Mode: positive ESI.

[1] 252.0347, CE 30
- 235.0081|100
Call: Tentative composition C13H12Cl2N+. Retention 6.0 min.
Assigned peaks: 235.0081 C13H9Cl2+ loss of NH3

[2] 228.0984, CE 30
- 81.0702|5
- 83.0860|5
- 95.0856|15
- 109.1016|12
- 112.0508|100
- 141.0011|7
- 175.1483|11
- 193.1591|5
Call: [M+H]+ of C9H13N3O4; a weak lead is Deoxycytidine, N=c1ccn(C2CC(O)C(CO)O2)c(O)n1 or something close to it. Retention 6.1 min.
Possible structures for C9H13N3O4 [M+H]+ (probability): 0.35 Deoxycytidine, N=c1ccn(C2CC(O)C(CO)O2)c(O)n1 | 0.04 CC1OC(n2ccc(N)nc2=O)C(O)C1O | 0.03 Pentopyranine-C, N=c1ccn(C2OCC(O)CC2O)c(O)n1 | 0.58 something else
Assigned peaks: 81.0702 C6H9+ loss of C3H5N3O4 | 83.0860 C6H11+ loss of C3H3N3O4 | 95.0856 C7H11+ loss of C2H3N3O4 | 109.1016 C8H13+ loss of CHN3O4 | 112.0508 C4H6N3O+ loss of C5H8O3

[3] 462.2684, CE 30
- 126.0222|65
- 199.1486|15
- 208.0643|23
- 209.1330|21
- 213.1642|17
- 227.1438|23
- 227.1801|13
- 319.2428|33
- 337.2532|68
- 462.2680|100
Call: Tentative composition C26H40NO4S+. Retention 6.3 min.
Assigned peaks: 126.0222 C2H8NO3S+ | 199.1486 C15H19+ | 208.0643 C7H14NO4S+ | 209.1330 C16H17+ | 213.1642 C16H21+ | 227.1438 C16H19O+ | 227.1801 C17H23+ | 319.2428 C24H31+ loss of C2H9NO4S | 337.2532 C24H33O+ loss of C2H7NO3S | 462.2680 precursor

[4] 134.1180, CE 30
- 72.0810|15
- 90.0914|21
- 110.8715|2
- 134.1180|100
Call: Ion C6H16NO2+, likely [M+H]+ of C6H15NO2; structure open. Retention 6.0 min.
Possible structures for C6H16NO2 [M]+ (probability): 0.12 bis(2-hydroxyethyl)-dimethylazanium, C[N+](C)(CCO)CCO | 0.03 1-hydroxyethyl-(2-hydroxyethyl)-dimethylazanium, CC(O)[N+](C)(C)CCO | 0.85 something else
Assigned peaks: 72.0810 C4H10N+ loss of C2H6O2 | 90.0914 C4H12NO+ loss of C2H4O | 134.1180 precursor

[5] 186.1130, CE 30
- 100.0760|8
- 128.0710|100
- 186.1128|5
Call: Ion C9H16NO3+, likely [M+H]+ of C9H15NO3; structure open. Retention 6.1 min.
Assigned peaks: 100.0760 C5H10NO+ loss of C4H6O2 | 128.0710 C6H10NO2+ loss of C3H6O | 186.1128 precursor

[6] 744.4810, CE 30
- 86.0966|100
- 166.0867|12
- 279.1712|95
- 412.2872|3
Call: Candidate ion formulas, none certain: C41H66N3O9+ (score 0.14, explains 94%). Low-mass fragments fit 166.0867 C9H12NO2+, 86.0966 C5H12N+. Possible markers: 86.0966 (leucine or isoleucine immonium). Retention 6.3 min.

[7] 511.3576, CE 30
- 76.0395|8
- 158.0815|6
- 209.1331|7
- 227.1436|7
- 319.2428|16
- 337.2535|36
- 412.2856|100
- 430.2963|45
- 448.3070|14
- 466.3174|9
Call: Candidate ion formulas, none certain: C28H51N2O4S+ (score 0.12, explains 59%). Low-mass fragments fit 158.0815 C7H12NO3+, 76.0395 C2H6NO2+. The spectrum may be mixed. Retention 6.3 min.

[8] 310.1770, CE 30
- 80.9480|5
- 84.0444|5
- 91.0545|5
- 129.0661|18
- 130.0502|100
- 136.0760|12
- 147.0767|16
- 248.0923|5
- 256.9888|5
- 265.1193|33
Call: Tentative composition C15H24N3O4+. Likely class: Carboxylic acids and derivatives. Retention 6.1 min.
Assigned peaks: 84.0444 C4H6NO+ | 91.0545 C7H7+ | 129.0661 C5H9N2O2+ loss of C10H15NO2 | 130.0502 C5H8NO3+ loss of C10H16N2O | 136.0760 C8H10NO+ loss of C7H14N2O3 | 147.0767 C5H11N2O3+ loss of C10H13NO | 265.1193 C13H17N2O4+ loss of C2H7N

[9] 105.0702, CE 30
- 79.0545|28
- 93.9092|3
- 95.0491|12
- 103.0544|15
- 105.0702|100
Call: Composition C8H9+; not identified further. Retention 6.3 min.

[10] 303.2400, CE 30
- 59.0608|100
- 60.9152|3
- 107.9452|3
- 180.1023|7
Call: Candidate ion formulas, none certain: C14H31N4O3+ (score 0.30, explains 51%). Low-mass fragments fit 59.0608 C2H7N2+. Retention 6.2 min.

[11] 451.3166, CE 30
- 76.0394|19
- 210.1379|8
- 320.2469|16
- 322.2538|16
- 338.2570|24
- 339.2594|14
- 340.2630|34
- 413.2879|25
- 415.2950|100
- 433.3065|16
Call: Neutral losses: H2O to 433.3065, 2 H2O to 415.2950. Low-mass fragments fit 76.0394 C2H6NO2+. Retention 6.3 min.

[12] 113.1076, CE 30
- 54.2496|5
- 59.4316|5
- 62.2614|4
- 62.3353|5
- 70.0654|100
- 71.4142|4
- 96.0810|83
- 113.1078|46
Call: Composition C6H13N2+; not identified further. Retention 6.2 min.
Possible structures for C6H12N2 [M+H]+ (probability): 0.06 2,4,5-trimethyl-2,3-dihydro-1H-imidazole, CC1=C(C)NC(C)N1 | 0.06 5,6-dimethyl-1,2,3,6-tetrahydropyrazine, CC1=NCCNC1C | 0.06 1,2,3,6,7,8-hexahydro-1,4-diazocine, C1=NCCNCCC1 | 0.03 1-[(2R)-pyrrolidin-2-yl]ethanimine, CC(=N)C1CCCN1 | 0.79 something else
Assigned peaks: 70.0654 C4H8N+ loss of C2H5N | 96.0810 C6H10N+ loss of NH3 | 113.1078 precursor

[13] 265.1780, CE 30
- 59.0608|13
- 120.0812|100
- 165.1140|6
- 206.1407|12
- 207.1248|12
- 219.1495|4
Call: Tentative composition C12H21N6O+. Another ion of the same compound would help confirm this. The spectrum may be mixed. Retention 6.2 min.
Assigned peaks: 59.0608 C2H7N2+ | 120.0812 C8H10N+ loss of C4H11N5O | 165.1140 C8H13N4+ loss of C4H8N2O | 206.1407 C10H16N5+ loss of C2H5NO | 207.1248 C10H15N4O+ loss of C2H6N2

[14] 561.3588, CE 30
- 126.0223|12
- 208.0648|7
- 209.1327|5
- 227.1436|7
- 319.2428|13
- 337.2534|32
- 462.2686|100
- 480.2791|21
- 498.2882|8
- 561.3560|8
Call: Ion C28H53N2O7S+, likely [M+NH4]+ of C28H49NO7S; structure open. Likely class: Steroids and steroid derivatives. Retention 6.3 min.
Possible structures for C28H49NO7S [M+NH4]+ (probability): 0.07 CCOC1CCC2(C)C(C1)CC(O)C1C2CC(O)C2(C)C(C(C)CCC(=O)NCCS(=O)(=O)O)CCC12 (in silico) | 0.06 CCOC1CC2CC(O)CCC2(C)C2CC(O)C3(C)C(C(C)CCC(=O)NCCS(=O)(=O)O)CCC3C12 (in silico) | 0.87 something else
Assigned peaks: 126.0223 C2H8NO3S+ | 208.0648 C7H14NO4S+ | 227.1436 C16H19O+ | 319.2428 C16H35N2O2S+ | 337.2534 C16H37N2O3S+ | 462.2686 C26H40NO4S+ loss of C2H13NO3 | 480.2791 C26H42NO5S+ loss of C2H11NO2 | 498.2882 C26H44NO6S+ loss of C2H9NO | 561.3560 precursor

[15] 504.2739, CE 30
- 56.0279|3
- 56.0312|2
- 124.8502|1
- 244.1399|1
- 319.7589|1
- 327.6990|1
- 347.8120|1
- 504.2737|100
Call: Composition C26H43KNO6+; not identified further. Another ion of the same compound would help confirm this. Retention 6.2 min.

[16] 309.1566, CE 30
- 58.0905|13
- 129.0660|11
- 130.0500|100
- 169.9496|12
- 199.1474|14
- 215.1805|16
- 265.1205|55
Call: Low-mass fragments fit 130.0500 C5H8NO3+, 129.0660 C5H9N2O2+. Retention 6.1 min.

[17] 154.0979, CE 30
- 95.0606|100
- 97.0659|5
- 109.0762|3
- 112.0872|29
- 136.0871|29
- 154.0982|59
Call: Likely N-Acetylhistamine, CC(=O)NCCc1c[nH]cn1 (C7H11N3O, [M+H]+). Retention 6.2 min.
Possible structures for C7H11N3O [M+H]+ (probability): 0.88 N-Acetylhistamine, CC(=O)NCCc1c[nH]cn1 | 0.12 something else
Assigned peaks: 95.0606 C5H7N2+ from *CCc1c[nH]cn1 | 112.0872 C5H10N3+ loss of C2H2O | 136.0871 C7H10N3+ loss of H2O | 154.0982 precursor

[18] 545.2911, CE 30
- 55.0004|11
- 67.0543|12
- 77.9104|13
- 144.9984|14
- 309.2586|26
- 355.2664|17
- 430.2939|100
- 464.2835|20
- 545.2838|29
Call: Tentative composition C26H45N2O8S+. Another ion of the same compound would help confirm this. Retention 6.1 min.
Assigned peaks: 67.0543 C5H7+ | 144.9984 CH5O8+ | 309.2586 C23H33+ | 355.2664 C21H39O2S+ loss of C5H6N2O6

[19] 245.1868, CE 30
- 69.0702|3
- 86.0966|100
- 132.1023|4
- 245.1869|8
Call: [M+H]+ of C12H24N2O3; a weak lead is H-Leu-Ile-OH, CCC(C)C(NC(=O)C(N)CC(C)C)C(=O)O or something close to it. Likely class: Carboxylic acids and derivatives. Retention 6.2 min.
Possible structures for C12H24N2O3 [M+H]+ (probability): 0.06 Isoleucylisoleucine, CCC(C)C(N)C(=O)NC(C(=O)O)C(C)CC | 0.05 Leucylleucine, CC(C)CC(N)C(=O)NC(CC(C)C)C(=O)O | 0.05 H-Leu-Ile-OH, CCC(C)C(NC(=O)C(N)CC(C)C)C(=O)O | 0.04 H-Ile-Leu-OH, CCC(C)C(N)C(=O)NC(CC(C)C)C(=O)O | 0.80 something else
Assigned peaks: 86.0966 C5H12N+ loss of C7H13NO3 | 245.1869 precursor

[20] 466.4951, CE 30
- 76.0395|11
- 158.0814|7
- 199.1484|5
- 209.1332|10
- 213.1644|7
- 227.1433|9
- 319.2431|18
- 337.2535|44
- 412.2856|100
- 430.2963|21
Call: Low-mass fragments fit 158.0814 C7H12NO3+, 76.0395 C2H6NO2+. The spectrum may be mixed. Retention 6.3 min.

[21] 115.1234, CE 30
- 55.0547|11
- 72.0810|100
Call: Ion C6H15N2+, likely [M+H]+ of C6H14N2; structure open. Retention 6.0 min.
Possible structures for C6H14N2 [M+H]+ (probability): 0.04 2,4,5-trimethylimidazolidine, CC1NC(C)C(C)N1 | 0.04 2-methyl-1,3-diazepane, CC1NCCCCN1 | 0.04 N'-ethenylbutane-1,4-diamine, C=CNCCCCN | 0.03 2-(aziridin-1-yl)-2-methylpropan-1-amine, CC(C)(CN)N1CC1 | 0.85 something else
Assigned peaks: 55.0547 C4H7+ loss of C2H8N2 | 72.0810 C4H10N+ loss of C2H5N

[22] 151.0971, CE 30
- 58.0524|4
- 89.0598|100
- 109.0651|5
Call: Ion C6H15O4+, likely [M+H]+ of C6H14O4; structure open. Retention 6.1 min.
Possible structures for C6H14O4 [M+H]+ (probability): 0.41 Triethylene glycol, OCCOCCOCCO | 0.59 something else
Assigned peaks: 89.0598 C4H9O2+ loss of C2H6O2

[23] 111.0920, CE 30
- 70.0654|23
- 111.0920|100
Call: Composition C6H11N2+; not identified further. This scan alone may not settle the call. Retention 6.2 min.
Assigned peaks: 70.0654 C4H8N+ loss of C2H3N | 111.0920 precursor

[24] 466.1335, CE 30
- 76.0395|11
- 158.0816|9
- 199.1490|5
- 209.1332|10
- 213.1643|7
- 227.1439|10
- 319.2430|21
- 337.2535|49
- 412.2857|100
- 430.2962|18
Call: Low-mass fragments fit 158.0816 C7H12NO3+, 76.0395 C2H6NO2+. The spectrum may be mixed. Retention 6.3 min.

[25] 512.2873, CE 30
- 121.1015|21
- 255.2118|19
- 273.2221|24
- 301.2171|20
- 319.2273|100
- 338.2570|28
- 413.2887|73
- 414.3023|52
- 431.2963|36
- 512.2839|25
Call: Ion C26H42NO9+, likely [M+NH4]+ of C26H38O9; structure open. The spectrum may be mixed. Retention 6.2 min.

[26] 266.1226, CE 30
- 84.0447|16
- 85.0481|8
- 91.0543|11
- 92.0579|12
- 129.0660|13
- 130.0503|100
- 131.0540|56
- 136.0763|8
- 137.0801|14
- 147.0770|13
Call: Likely Phenylacetylglutamine, NC(=O)CCC(NC(=O)Cc1ccccc1)C(=O)O (C13H16N2O4, [M+H]+). Likely class: Carboxylic acids and derivatives. What was isolated is the M+1 isotope of that ion. Retention 6.1 min.

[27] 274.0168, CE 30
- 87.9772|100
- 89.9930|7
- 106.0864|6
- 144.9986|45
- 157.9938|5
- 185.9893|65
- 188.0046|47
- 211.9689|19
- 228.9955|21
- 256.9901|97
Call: Neutral losses: NH3 to 256.9901, CH3NO to 228.9955. Retention 6.0 min.

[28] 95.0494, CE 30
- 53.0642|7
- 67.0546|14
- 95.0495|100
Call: [M+H]+ of C6H6O; best candidate, uncertain: Phenol, Oc1ccccc1. This scan alone may not settle the call. Retention 6.1 min.
Possible structures for C6H6O [M+H]+ (probability): 0.64 Phenol, Oc1ccccc1 | 0.03 bicyclo[2.2.0]hex-5-en-2-one, O=C1CC2C=CC12 | 0.33 something else
Assigned peaks: 67.0546 C5H7+ loss of CO | 95.0495 precursor

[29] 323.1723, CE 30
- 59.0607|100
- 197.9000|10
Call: Tentative composition C15H23N4O4+. Another ion of the same compound would help confirm this. Retention 6.1 min.
Assigned peaks: 59.0607 C2H7N2+

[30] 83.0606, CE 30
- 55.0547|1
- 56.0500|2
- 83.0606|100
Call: Ion C4H7N2+, likely [M+H]+ of C4H6N2; structure open. Retention 6.3 min.
Possible structures for C4H6N2 [M+H]+ (probability): 0.35 Fomepizole, Cc1cn[nH]c1 | 0.05 4-methylimidazole, Cc1cnc[nH]1 | 0.04 N-methylpyrazole, Cn1cccn1 | 0.03 5-methyl-1H-pyrazole, Cc1ccn[nH]1 | 0.03 1-Methylimidazole, Cn1ccnc1 | 0.50 something else
Assigned peaks: 56.0500 C3H6N+ loss of HCN | 83.0606 precursor

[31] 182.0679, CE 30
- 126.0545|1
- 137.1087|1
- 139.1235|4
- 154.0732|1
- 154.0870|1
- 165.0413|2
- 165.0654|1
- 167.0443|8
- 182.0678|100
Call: Ion C6H8N5O2+, likely [M+H]+ of C6H7N5O2; structure open. Likely class: Imidazopyrimidines. Retention 6.1 min.
Possible structures for C6H7N5O2 [M+H]+ (probability): 0.21 2-amino-8-methoxy-1,7-dihydropurin-6-one, COc1nc2nc(N)[nH]c(=O)c2[nH]1 | 0.09 2-amino-6-methoxy-7,9-dihydropurin-8-one, COc1nc(N)nc2[nH]c(=O)[nH]c12 | 0.04 2-imino-7-methyl-3H-purine-6,8-diol, Cn1c(=O)[nH]c2[nH]c(N)nc(=O)c21 | 0.03 6-amino-2-methoxy-7,9-dihydropurin-8-one, COc1nc(N)c2[nH]c(=O)[nH]c2n1 | 0.63 something else
Assigned peaks: 154.0732 C5H8N5O+ loss of CO | 165.0413 C6H5N4O2+ loss of NH3 | 167.0443 C5H5N5O2+• | 182.0678 precursor

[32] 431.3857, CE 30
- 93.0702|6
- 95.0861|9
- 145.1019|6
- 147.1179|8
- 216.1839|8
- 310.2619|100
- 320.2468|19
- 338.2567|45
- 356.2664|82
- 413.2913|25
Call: Low-mass fragments fit 145.1019 C11H13+, 95.0861 C7H11+, 93.0702 C7H9+. Retention 6.1 min.

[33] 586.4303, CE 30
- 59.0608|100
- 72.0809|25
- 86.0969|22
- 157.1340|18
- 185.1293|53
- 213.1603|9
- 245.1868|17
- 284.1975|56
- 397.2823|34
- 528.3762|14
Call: Low-mass fragments fit 157.1340 C8H17N2O+, 86.0969 C5H12N+, 72.0809 C4H10N+, 59.0608 C2H7N2+. Possible markers: 86.0969 (leucine or isoleucine immonium). Retention 6.0 min.

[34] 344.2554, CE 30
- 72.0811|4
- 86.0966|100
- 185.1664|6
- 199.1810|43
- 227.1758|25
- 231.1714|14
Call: [M+H]+ of C17H33N3O4; a weak lead is Leu-Ile-Val, CCC(C)C(NC(=O)C(N)CC(C)C)C(=O)NC(C(=O)O)C(C)C or something close to it. Retention 5.9 min.
Possible structures for C17H33N3O4 [M+H]+ (probability): 0.18 Ile-Ile-Val, CCC(C)C(N)C(=O)NC(C(=O)NC(C(=O)O)C(C)C)C(C)CC | 0.07 Leu-Ile-Val, CCC(C)C(NC(=O)C(N)CC(C)C)C(=O)NC(C(=O)O)C(C)C | 0.07 Ile-Leu-Val, CCC(C)C(N)C(=O)NC(CC(C)C)C(=O)NC(C(=O)O)C(C)C | 0.05 Leu-Leu-Val, CC(C)CC(N)C(=O)NC(CC(C)C)C(=O)NC(C(=O)O)C(C)C | 0.63 something else
Assigned peaks: 86.0966 C5H12N+ | 199.1810 C11H23N2O+ loss of C6H11NO3 | 227.1758 C12H23N2O2+ loss of C5H11NO2 | 231.1714 C11H23N2O3+ loss of C6H11NO

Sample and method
Sample origin: Homo sapiens
Acquired on: Thermo Q Exactive Plus Orbitrap
Time: time point 20
Method: HILIC, positive mode
Material: jejunum lumen supernatant
Run details: factor: Time point 20
Title: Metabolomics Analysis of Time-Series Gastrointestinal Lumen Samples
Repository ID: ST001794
